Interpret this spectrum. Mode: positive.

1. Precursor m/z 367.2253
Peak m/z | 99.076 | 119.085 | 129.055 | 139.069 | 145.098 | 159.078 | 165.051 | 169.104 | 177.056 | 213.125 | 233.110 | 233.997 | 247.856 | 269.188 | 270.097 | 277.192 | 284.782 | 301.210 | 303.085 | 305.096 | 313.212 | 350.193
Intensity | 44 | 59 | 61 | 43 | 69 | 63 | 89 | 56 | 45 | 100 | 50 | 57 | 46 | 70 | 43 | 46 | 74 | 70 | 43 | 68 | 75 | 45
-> By mass alone: 119.085 C9H11+. Formula: undetermined. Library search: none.

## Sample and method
Species: Homo sapiens
MS platform: 6545 Q-TOF LC/MS
Title: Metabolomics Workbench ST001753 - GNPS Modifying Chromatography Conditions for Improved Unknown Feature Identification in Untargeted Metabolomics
Keywords: GNPS
